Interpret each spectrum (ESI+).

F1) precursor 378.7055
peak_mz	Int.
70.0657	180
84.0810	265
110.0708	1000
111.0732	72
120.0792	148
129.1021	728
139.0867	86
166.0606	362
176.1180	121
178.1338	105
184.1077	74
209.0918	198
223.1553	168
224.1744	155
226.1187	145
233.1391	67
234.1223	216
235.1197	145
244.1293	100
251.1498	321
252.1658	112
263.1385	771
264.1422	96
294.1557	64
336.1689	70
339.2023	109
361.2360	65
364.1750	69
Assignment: Low-mass fragments fit 139.0867 C7H11N2O+, 110.0708 C5H8N3+, 84.0810 C5H10N+, 70.0657 C4H8N+. Possible markers: 110.0708 (histidine immonium), 84.0810 (lysine or pipecolate immonium), 70.0657 (proline immonium). Formula: undetermined. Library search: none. RT = 192 s

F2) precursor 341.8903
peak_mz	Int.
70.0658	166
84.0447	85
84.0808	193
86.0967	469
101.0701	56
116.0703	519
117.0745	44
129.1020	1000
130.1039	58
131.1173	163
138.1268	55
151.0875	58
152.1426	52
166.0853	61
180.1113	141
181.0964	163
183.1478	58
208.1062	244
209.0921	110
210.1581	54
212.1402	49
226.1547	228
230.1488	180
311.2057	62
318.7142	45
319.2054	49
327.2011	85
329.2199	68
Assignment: Low-mass fragments fit 138.1268 C9H16N+, 116.0703 C5H10NO2+, 101.0701 C4H9N2O+, 86.0967 C5H12N+, 84.0808 C5H10N+, 84.0447 C4H6NO+, 70.0658 C4H8N+. Possible markers: 86.0967 (leucine or isoleucine immonium), 84.0808 (lysine or pipecolate immonium), 70.0658 (proline immonium). Formula: undetermined. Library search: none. RT = 192 s

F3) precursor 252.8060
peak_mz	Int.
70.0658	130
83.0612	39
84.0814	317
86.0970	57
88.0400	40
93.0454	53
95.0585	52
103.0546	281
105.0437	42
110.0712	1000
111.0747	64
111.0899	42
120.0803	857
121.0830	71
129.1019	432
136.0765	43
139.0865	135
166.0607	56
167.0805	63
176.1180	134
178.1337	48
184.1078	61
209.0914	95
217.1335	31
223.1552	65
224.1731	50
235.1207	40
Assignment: Formula: undetermined. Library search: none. RT = 194 s

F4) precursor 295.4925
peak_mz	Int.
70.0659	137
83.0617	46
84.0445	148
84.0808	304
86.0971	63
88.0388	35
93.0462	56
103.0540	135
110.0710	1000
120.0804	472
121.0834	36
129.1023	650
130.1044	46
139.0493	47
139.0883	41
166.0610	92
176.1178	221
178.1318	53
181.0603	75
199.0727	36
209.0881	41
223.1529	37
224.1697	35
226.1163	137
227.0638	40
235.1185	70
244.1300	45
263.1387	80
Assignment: Low-mass fragments fit 86.0971 C5H12N+, 84.0808 C5H10N+, 84.0445 C4H6NO+, 70.0659 C4H8N+. Possible markers: 84.0808 (lysine or pipecolate immonium). Formula: undetermined. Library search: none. RT = 194 s

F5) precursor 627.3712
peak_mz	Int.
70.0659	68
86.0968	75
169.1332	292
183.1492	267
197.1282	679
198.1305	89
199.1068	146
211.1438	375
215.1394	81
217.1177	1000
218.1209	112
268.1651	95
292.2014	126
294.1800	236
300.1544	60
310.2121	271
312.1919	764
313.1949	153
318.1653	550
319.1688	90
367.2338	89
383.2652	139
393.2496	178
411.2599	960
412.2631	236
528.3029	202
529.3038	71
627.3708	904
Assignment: [M+H]+ of C29H50N6O9; a weak lead is CCC(C)C(NC(=O)C1CCCN1C(=O)C(N)C(C)C)C(=O)NC(C(=O)N1CCCC1C(=O)NC(C(=O)O)C(C)O)C(C)O or something close to it. Estimated probability 0.52. RT = 195 s.
Chance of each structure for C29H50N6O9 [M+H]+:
38% CCC(C)C(NC(=O)C1CCCN1C(=O)C(N)C(C)C)C(=O)NC(C(=O)N1CCCC1C(=O)NC(C(=O)O)C(C)O)C(C)O
4% CC(C)CC(NC(=O)C1CCCN1C(=O)C(N)C(C)C)C(=O)NC(C(=O)N1CCCC1C(=O)NC(C(=O)O)C(C)O)C(C)O (in silico)
58% none of these
Peak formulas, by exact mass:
70.0659 C4H8N+
86.0968 C5H12N+
169.1332 C9H17N2O+
183.1492 C10H19N2O+
197.1282 C10H17N2O2+
199.1068 C9H15N2O3+
211.1438 C11H19N2O2+
215.1394 C10H19N2O3+
217.1177 C9H17N2O4+
268.1651 C13H22N3O3+
292.2014 C16H26N3O2+
294.1800 C15H24N3O3+
300.1544 C13H22N3O5+
310.2121 C16H28N3O3+
312.1919 C15H26N3O4+
318.1653 C13H24N3O6+
528.3029 C24H42N5O8+
627.3708 C29H51N6O9+ (precursor)

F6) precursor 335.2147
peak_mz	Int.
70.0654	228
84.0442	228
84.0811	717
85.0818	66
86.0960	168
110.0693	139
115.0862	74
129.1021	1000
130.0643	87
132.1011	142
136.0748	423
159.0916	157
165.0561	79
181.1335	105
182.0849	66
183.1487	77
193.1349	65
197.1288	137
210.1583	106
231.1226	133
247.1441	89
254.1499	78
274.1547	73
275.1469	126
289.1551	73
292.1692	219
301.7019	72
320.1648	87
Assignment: Low-mass fragments fit 159.0916 C10H11N2+, 130.0643 C9H8N+, 129.1021 C6H13N2O+, 115.0862 C5H11N2O+, 86.0960 C5H12N+, 84.0811 C5H10N+, 84.0442 C4H6NO+, 70.0654 C4H8N+. Possible markers: 159.0916 (tryptophan immonium), 86.0960 (leucine or isoleucine immonium), 84.0811 (lysine or pipecolate immonium). Formula: undetermined. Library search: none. RT = 195 s

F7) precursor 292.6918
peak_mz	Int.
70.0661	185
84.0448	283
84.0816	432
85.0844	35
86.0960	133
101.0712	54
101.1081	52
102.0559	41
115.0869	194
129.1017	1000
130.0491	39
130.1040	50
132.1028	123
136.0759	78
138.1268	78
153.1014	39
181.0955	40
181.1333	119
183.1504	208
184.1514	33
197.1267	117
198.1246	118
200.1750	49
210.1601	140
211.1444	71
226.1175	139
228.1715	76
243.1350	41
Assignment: Low-mass fragments fit 86.0960 C5H12N+, 84.0448 C4H6NO+. Possible markers: 84.0448 (glutamate or glutamine fragment). Formula: undetermined. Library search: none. RT = 196 s

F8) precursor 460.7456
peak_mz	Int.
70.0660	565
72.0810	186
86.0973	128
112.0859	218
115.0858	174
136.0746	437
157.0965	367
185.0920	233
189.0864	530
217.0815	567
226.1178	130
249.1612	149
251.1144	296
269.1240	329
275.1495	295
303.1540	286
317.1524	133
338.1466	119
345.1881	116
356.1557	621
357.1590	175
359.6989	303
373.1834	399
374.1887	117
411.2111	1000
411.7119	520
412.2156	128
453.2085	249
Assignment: Low-mass fragments fit 115.0858 C5H11N2O+, 112.0859 C5H10N3+, 72.0810 C4H10N+. Formula: undetermined. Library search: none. RT = 197 s

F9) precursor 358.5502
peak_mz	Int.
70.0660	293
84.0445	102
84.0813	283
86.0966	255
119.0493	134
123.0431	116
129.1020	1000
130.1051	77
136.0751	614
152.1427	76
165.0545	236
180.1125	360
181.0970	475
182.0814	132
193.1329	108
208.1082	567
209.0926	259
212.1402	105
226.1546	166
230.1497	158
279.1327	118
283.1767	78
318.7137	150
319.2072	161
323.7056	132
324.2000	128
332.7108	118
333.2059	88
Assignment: Low-mass fragments fit 152.1427 C10H18N+, 86.0966 C5H12N+, 84.0813 C5H10N+, 84.0445 C4H6NO+. Possible markers: 86.0966 (leucine or isoleucine immonium), 84.0813 (lysine or pipecolate immonium). Formula: undetermined. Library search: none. RT = 197 s

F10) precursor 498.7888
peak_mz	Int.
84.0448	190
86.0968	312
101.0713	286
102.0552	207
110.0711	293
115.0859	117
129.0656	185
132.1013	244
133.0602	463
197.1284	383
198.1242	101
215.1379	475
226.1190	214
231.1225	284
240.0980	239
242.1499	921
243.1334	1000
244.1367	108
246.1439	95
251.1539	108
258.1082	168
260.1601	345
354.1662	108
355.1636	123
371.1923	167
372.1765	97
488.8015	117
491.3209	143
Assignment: Low-mass fragments fit 129.0656 C5H9N2O2+, 115.0859 C5H11N2O+, 102.0552 C4H8NO2+, 101.0713 C4H9N2O+, 86.0968 C5H12N+, 84.0448 C4H6NO+. Possible markers: 86.0968 (leucine or isoleucine immonium), 84.0448 (glutamate or glutamine fragment). Formula: undetermined. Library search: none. RT = 197 s

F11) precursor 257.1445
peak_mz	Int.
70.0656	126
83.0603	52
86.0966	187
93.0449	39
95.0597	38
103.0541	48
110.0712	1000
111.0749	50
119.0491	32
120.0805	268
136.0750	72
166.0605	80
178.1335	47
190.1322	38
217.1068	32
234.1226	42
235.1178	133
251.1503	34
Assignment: Low-mass fragments fit 120.0805 C8H10N+, 86.0966 C5H12N+, 83.0603 C4H7N2+, 70.0656 C4H8N+. Possible markers: 120.0805 (phenylalanine immonium), 86.0966 (leucine or isoleucine immonium). Formula: undetermined. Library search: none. RT = 199 s

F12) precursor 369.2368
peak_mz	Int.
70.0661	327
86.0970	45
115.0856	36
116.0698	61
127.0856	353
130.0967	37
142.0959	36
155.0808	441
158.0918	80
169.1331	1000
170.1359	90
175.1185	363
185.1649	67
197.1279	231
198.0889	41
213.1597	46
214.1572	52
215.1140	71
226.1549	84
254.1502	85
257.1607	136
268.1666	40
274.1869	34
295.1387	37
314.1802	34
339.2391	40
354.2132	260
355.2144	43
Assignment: Low-mass fragments fit 158.0918 C6H12N3O2+, 116.0698 C5H10NO2+. Formula: undetermined. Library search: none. RT = 201 s

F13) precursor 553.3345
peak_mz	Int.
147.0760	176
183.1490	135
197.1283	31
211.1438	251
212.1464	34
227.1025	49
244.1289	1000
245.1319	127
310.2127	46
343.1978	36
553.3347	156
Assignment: [M+H]+ of C26H44N6O7; a weak lead is CC(C)CC(N)C(=O)N1CCCC1C(=O)NC(C(=O)N1CCCC1C(=O)NC(CCC(N)=O)C(=O)O)C(C)C or something close to it. Estimated probability 0.54. RT = 201 s.
Chance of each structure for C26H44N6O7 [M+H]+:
54% CC(C)CC(N)C(=O)N1CCCC1C(=O)NC(C(=O)N1CCCC1C(=O)NC(CCC(N)=O)C(=O)O)C(C)C
7% CCC(C)C(N)C(=O)N1CCCC1C(=O)NC(C(=O)N1CCCC1C(=O)NC(CCC(N)=O)C(=O)O)C(C)C (in silico)
39% none of these
Peak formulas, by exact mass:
147.0760 C5H11N2O3+
183.1490 C10H19N2O+
211.1438 C11H19N2O2+
244.1289 C10H18N3O4+
310.2127 C16H28N3O3+
553.3347 C26H45N6O7+ (precursor)

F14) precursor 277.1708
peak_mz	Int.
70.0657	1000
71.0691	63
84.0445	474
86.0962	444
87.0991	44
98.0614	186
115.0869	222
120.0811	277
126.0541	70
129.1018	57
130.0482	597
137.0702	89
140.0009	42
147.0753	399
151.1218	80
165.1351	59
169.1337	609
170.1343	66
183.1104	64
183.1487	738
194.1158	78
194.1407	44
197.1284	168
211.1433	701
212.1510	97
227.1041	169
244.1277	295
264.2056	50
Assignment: Low-mass fragments fit 169.1337 C9H17N2O+, 151.1218 C9H15N2+, 120.0811 C8H10N+, 115.0869 C5H11N2O+, 86.0962 C5H12N+, 84.0445 C4H6NO+, 70.0657 C4H8N+. Possible markers: 120.0811 (phenylalanine immonium), 86.0962 (leucine or isoleucine immonium), 84.0445 (glutamate or glutamine fragment). Formula: undetermined. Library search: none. RT = 202 s

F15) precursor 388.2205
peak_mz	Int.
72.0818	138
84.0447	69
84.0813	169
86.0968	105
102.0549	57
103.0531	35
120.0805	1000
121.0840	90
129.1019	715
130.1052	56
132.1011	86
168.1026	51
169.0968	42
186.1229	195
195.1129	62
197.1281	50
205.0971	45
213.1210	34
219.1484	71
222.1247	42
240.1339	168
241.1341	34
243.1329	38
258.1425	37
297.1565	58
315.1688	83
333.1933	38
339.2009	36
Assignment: Low-mass fragments fit 168.1026 C9H14NO2+, 120.0805 C8H10N+, 102.0549 C4H8NO2+, 86.0968 C5H12N+, 84.0813 C5H10N+, 84.0447 C4H6NO+. Possible markers: 120.0805 (phenylalanine immonium), 84.0813 (lysine or pipecolate immonium). Formula: undetermined. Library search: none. RT = 202 s

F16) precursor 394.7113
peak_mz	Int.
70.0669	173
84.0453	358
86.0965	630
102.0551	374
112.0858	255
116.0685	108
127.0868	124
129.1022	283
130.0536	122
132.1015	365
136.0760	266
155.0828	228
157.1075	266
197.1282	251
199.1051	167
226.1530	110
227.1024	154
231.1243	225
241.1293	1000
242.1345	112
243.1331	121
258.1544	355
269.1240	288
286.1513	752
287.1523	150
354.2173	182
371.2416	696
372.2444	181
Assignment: Low-mass fragments fit 157.1075 C6H13N4O+, 136.0760 C8H10NO+, 129.1022 C6H13N2O+, 127.0868 C6H11N2O+, 112.0858 C5H10N3+, 102.0551 C4H8NO2+, 86.0965 C5H12N+. Possible markers: 136.0760 (tyrosine immonium), 86.0965 (leucine or isoleucine immonium). Formula: undetermined. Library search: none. RT = 203 s

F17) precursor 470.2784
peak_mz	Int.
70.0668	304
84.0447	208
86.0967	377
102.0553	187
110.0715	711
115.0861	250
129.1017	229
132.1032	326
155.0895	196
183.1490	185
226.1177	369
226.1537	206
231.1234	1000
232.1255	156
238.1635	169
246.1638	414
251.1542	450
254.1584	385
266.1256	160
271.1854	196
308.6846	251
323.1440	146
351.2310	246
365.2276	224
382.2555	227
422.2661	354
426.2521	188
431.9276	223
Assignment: Low-mass fragments fit 115.0861 C5H11N2O+, 102.0553 C4H8NO2+, 86.0967 C5H12N+, 84.0447 C4H6NO+. Possible markers: 86.0967 (leucine or isoleucine immonium), 84.0447 (glutamate or glutamine fragment). Formula: undetermined. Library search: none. RT = 204 s

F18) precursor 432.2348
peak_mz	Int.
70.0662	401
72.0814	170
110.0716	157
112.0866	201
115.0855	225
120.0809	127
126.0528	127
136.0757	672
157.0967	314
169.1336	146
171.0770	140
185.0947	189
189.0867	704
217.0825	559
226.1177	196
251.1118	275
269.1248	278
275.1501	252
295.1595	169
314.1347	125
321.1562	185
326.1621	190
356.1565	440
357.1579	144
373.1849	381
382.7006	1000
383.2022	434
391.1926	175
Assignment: Low-mass fragments fit 169.1336 C9H17N2O+, 136.0757 C8H10NO+, 120.0809 C8H10N+, 115.0855 C5H11N2O+, 72.0814 C4H10N+. Possible markers: 136.0757 (tyrosine immonium). Formula: undetermined. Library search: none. RT = 205 s

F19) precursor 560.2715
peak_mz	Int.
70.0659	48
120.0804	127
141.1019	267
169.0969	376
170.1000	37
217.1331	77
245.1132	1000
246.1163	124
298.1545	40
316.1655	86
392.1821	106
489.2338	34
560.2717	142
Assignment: [M+H]+ of C27H37N5O8; probably CC(N)C(=O)N1CCCC1C(=O)NC(Cc1ccccc1)C(=O)N1CCCC1C(=O)NC(CCC(=O)O)C(=O)O or a near isomer. Estimated probability 0.78. RT = 206 s.
Chance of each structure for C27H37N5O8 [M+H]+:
78% CC(N)C(=O)N1CCCC1C(=O)NC(Cc1ccccc1)C(=O)N1CCCC1C(=O)NC(CCC(=O)O)C(=O)O
22% none of these
Peak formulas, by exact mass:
70.0659 C4H8N+
120.0804 C8H10N+
141.1019 C7H13N2O+
169.0969 C8H13N2O2+
217.1331 C13H17N2O+
245.1132 C10H17N2O5+
298.1545 C17H20N3O2+
316.1655 C17H22N3O3+
392.1821 C19H26N3O6+
560.2717 C27H38N5O8+ (precursor)

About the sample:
Source given for the study: food fermentation metagenome
Instrument: maXis
Preparation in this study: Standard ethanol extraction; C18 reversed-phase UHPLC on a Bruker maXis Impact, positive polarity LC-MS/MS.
Material: washed cheese
Extract: ethanol
Method: C18 RP-UHPLC, positive, maXis Impact
Food category: Cheese_cow_semi_hard_or_soft
Dataset: GFOP - Food - Plate7 cheese
Repository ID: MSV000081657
